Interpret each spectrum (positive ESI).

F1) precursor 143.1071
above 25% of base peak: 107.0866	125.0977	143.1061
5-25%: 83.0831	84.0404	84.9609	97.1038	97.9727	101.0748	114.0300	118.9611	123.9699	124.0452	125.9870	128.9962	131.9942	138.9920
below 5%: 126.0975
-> The ion is C8H15O2+. RT = 1.0 min

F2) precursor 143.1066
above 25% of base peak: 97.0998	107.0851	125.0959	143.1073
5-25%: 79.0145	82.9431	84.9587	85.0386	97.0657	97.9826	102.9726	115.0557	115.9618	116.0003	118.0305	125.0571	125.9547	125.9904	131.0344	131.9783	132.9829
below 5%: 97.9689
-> The ion is C8H15O2+. RT = 1.0 min

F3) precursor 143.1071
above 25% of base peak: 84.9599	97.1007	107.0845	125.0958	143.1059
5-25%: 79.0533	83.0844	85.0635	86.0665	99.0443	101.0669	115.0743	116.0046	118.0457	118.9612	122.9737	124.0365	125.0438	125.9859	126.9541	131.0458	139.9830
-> The ion is C8H15O2+. RT = 1.0 min

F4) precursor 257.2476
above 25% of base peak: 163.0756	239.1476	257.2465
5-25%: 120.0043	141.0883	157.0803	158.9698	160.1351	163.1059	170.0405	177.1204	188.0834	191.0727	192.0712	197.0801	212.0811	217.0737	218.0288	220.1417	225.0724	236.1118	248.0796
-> Best ion formula, uncertain: C16H33O2+. A better scan would help confirm this. Some main peaks are unassigned, so the spectrum may be mixed. RT = 1.0 min

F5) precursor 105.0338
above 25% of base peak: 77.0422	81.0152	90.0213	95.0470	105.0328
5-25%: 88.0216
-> Best ion formula, uncertain: C7H5O+. RT = 1.0 min

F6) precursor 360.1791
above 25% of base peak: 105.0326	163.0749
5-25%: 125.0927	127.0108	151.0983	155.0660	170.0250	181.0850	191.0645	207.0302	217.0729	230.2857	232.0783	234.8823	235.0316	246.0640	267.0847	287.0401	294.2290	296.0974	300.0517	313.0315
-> Best ion formula, uncertain: C20H26NO5+. A better scan would help confirm this. RT = 1.0 min.
Ranked candidates for C20H22O5 [M+NH4]+: Di(propylene glycol) dibenzoate, CC(COCC(C)OC(=O)c1ccccc1)OC(=O)c1ccccc1, p=0.14; 2-(2-benzoyloxypropoxy)propyl benzoate, CC(COC(=O)c1ccccc1)OCC(C)OC(=O)c1ccccc1, p=0.04; other, p=0.82
Peak formulas, by exact mass: 105.0326 = C7H5O+; 163.0749 = C10H11O2+ (loss of C10H15NO3); 181.0850 = C10H13O3+ (loss of C10H13NO2); 207.0302 = C10H7O5+ (loss of C10H19N)

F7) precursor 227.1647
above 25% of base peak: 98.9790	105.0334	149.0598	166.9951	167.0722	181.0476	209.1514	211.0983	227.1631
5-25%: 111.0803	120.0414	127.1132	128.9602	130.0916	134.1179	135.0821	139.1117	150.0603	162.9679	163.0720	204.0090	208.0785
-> Best ion formula, uncertain: C13H23O3+. Some main peaks are unassigned, so the spectrum may be mixed. RT = 1.0 min

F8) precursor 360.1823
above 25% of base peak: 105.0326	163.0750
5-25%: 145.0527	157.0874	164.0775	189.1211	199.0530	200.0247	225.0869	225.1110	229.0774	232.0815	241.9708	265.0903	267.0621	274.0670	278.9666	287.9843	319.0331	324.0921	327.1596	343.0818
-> Best ion formula, uncertain: C20H26NO5+. Some main peaks are unassigned, so the spectrum may be mixed. RT = 1.1 min

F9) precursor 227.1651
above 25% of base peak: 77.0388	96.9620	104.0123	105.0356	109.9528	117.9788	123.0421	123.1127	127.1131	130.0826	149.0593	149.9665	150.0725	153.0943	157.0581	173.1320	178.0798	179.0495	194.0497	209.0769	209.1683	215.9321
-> Best ion formula, uncertain: C13H23O3+. Some main peaks are unassigned, so the spectrum may be mixed. RT = 1.1 min

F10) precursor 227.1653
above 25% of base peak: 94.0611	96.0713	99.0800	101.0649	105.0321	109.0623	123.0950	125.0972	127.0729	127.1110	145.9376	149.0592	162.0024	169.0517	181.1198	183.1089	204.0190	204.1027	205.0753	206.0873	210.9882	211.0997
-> Best ion formula, uncertain: C13H23O3+. Some main peaks are unassigned, so the spectrum may be mixed. RT = 1.1 min

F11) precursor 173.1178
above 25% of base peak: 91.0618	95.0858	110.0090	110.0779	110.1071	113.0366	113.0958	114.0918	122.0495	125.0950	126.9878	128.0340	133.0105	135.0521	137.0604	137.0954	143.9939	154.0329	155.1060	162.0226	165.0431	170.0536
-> Best ion formula, uncertain: C9H17O3+. Some main peaks are unassigned, so the spectrum may be mixed. RT = 1.1 min

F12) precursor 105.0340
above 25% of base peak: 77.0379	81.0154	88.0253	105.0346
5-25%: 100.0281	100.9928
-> Best ion formula, uncertain: C7H5O+. A better scan would help confirm this. RT = 1.1 min

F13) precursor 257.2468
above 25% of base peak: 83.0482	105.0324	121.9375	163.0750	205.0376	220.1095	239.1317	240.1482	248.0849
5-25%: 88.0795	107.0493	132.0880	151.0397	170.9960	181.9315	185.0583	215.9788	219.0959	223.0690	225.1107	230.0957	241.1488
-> Best ion formula, uncertain: C16H33O2+. A better scan would help confirm this. Some main peaks are unassigned, so the spectrum may be mixed. RT = 1.1 min

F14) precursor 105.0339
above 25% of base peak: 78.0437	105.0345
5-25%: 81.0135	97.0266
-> Best ion formula, uncertain: C7H5O+. A better scan would help confirm this. RT = 1.1 min

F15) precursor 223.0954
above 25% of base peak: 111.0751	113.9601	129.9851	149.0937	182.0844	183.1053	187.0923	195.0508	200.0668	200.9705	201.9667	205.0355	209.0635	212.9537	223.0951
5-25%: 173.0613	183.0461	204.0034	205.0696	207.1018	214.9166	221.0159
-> Best ion formula, uncertain: C10H16NaO4+. Another ion of the same compound would help confirm this. Some main peaks are unassigned, so the spectrum may be mixed. RT = 1.1 min

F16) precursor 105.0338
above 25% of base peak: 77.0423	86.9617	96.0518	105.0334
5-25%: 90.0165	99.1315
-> Best ion formula, uncertain: C7H5O+. A better scan would help confirm this. RT = 1.2 min

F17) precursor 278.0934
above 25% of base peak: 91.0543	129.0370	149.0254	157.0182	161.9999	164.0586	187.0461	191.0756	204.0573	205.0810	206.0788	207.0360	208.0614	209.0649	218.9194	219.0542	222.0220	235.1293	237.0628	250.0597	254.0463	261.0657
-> Losses from the precursor: NH3 to 261.0657. Low-mass fragments fit 91.0543 C7H7+. RT = 1.2 min

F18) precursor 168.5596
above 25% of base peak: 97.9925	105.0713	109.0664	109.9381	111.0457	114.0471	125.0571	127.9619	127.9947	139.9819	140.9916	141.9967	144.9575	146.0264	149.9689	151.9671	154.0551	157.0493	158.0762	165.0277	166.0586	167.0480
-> No annotation. RT = 1.2 min

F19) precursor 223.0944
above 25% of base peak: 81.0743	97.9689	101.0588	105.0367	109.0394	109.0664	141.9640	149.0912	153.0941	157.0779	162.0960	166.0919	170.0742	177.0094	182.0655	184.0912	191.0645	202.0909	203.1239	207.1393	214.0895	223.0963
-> Best ion formula, uncertain: C10H16NaO4+. Another ion of the same compound would help confirm this. Some main peaks are unassigned, so the spectrum may be mixed. RT = 1.3 min

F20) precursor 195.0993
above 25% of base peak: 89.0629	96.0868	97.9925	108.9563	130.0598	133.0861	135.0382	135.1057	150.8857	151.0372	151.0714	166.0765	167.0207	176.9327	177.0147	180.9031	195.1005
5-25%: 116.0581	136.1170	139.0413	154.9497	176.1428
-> Best ion formula, uncertain: C9H16NaO3+. Another ion of the same compound would help confirm this. Some main peaks are unassigned, so the spectrum may be mixed. RT = 1.3 min

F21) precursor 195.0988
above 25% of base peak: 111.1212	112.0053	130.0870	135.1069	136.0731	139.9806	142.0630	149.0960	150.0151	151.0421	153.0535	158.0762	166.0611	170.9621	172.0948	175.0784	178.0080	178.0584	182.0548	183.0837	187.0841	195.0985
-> Best ion formula, uncertain: C9H16NaO3+. Another ion of the same compound would help confirm this. Some main peaks are unassigned, so the spectrum may be mixed. RT = 1.3 min

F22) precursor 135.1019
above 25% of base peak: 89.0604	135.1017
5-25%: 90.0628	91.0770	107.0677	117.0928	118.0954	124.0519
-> Tentatively 2-(2-Ethoxyethoxy)ethanol, CCOCCOCCO (C6H14O3, [M+H]+). A better scan would help confirm this. RT = 1.4 min.
Ranked candidates for C6H14O3 [M+H]+: 2-(2-Ethoxyethoxy)ethanol, CCOCCOCCO, p=0.58; other, p=0.42
Peak formulas, by exact mass: 89.0604 = C4H9O2+ (loss of C2H6O); 91.0770 = C4H11O2+ (loss of C2H4O); 135.1017 = C6H15O3+ precursor

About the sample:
Organism or sample type: Homo sapiens
Instrument: maXis (Bruker Daltonics maXis series)
Study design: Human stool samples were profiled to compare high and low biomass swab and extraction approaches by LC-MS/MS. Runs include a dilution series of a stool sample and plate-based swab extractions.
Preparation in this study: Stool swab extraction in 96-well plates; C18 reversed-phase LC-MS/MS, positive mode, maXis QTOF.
Material: human stool
Dataset: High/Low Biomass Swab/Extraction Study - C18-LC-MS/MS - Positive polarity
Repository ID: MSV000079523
